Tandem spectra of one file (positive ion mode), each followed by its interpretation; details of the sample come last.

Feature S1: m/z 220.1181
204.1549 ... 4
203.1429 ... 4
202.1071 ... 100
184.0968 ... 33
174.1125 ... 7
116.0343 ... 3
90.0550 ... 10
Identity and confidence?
Small ions: 174.1125 C8H16NO3+, 90.0550 C3H8NO2+. No formula scored well. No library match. tR 127 s.

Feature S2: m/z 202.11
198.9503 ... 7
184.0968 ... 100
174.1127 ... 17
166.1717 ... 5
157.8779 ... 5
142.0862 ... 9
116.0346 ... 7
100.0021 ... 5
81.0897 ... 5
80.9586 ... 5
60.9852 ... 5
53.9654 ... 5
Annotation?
No formula scored well. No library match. tR 135 s.

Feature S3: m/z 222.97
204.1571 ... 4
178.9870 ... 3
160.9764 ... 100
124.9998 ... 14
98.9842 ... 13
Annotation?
Reads as calcium adduct ion (CaC8H6NO2Cl+). Estimated probability 0.63. tR 143 s.

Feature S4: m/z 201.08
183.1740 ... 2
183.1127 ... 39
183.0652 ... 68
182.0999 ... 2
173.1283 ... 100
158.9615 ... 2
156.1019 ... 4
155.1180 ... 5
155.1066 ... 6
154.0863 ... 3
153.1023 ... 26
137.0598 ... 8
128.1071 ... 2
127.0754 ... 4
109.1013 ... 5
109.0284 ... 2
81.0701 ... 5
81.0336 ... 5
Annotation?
Small ions: 155.1066 C9H15O2+, 153.1023 C8H13N2O+, 109.1013 C8H13+. No formula scored well. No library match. tR 149 s.

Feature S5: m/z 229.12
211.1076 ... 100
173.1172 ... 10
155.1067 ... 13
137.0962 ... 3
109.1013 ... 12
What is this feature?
Small ions: 173.1172 C9H17O3+, 155.1067 C9H15O2+, 109.1013 C8H13+. No formula scored well. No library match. tR 232 s.

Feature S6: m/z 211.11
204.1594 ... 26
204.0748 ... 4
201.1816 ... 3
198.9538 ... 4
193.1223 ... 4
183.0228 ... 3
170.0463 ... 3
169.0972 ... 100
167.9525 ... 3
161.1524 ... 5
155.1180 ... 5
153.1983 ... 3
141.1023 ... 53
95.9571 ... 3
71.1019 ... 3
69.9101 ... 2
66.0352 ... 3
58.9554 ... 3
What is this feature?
No formula scored well. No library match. tR 248 s.

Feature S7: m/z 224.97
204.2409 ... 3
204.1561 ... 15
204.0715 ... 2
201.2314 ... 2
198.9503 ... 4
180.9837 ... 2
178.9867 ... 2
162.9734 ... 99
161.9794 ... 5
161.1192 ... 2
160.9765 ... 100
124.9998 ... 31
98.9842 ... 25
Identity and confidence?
Likely inorganic or metal-containing ion. Estimated probability 0.80. tR 253 s.

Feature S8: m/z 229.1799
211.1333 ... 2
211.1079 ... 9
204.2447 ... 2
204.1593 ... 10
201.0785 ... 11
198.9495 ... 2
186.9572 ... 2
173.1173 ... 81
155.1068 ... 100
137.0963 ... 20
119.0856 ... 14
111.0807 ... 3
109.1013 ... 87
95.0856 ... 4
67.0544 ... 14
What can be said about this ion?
Small ions: 173.1173 C9H17O3+, 155.1068 C9H15O2+, 109.1013 C8H13+, 67.0544 C5H7+. No formula scored well. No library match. tR 262 s.

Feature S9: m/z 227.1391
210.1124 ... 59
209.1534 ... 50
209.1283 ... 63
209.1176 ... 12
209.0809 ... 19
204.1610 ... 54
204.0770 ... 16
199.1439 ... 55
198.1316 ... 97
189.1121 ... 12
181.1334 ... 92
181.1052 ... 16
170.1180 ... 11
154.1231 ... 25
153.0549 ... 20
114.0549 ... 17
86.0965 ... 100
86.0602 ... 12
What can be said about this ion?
Small ions: 153.0549 C8H9O3+, 114.0549 C5H8NO2+, 86.0965 C5H12N+, 86.0602 C4H8NO+. No formula scored well. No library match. tR 272 s.

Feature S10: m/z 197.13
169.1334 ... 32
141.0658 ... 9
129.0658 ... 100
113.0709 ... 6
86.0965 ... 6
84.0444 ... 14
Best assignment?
Small ions: 169.1334 C9H17N2O+, 141.0658 C6H9N2O2+, 129.0658 C5H9N2O2+, 113.0709 C5H9N2O+, 86.0965 C5H12N+, 84.0444 C4H6NO+. No formula scored well. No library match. tR 327 s.

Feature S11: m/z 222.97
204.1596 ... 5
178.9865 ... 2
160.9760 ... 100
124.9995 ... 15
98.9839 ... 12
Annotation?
Reads as calcium adduct ion (CaC8H6NO2Cl+). Estimated probability 0.63. tR 345 s.

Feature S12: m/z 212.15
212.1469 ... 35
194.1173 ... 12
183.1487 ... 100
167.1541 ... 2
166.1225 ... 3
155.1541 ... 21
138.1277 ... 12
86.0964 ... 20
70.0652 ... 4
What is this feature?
Small ions: 155.1541 C9H19N2+, 138.1277 C9H16N+. No formula scored well. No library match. tR 360 s.

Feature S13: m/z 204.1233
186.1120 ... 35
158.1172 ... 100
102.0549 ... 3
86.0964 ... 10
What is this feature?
Small ions: 158.1172 C8H16NO2+, 86.0964 C5H12N+. No formula scored well. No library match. tR 394 s.

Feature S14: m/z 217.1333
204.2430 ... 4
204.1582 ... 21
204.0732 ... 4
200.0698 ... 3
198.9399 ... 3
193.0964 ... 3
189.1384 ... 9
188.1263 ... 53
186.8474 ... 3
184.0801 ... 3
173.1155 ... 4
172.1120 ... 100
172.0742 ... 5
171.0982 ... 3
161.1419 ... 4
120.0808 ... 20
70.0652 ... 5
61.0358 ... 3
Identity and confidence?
Small ions: 172.1120 C12H14N+, 120.0808 C8H10N+, 70.0652 C4H8N+. No formula scored well. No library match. tR 400 s.

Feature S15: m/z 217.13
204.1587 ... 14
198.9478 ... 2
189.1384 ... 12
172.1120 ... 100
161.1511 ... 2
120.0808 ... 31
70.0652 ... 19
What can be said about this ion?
Small ions: 120.0808 C8H10N+, 70.0652 C4H8N+. No formula scored well. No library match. tR 419 s.

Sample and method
Organism listed for the study: Bacteria
Instrument: LTQ Orbitrap
Sample metadata: medium: ISP-2 broth with sea salt; material: fermentation extract (cells and resin, ethyl acetate); strain: isolate KP062; method: LTQ Orbitrap positive mode
Title: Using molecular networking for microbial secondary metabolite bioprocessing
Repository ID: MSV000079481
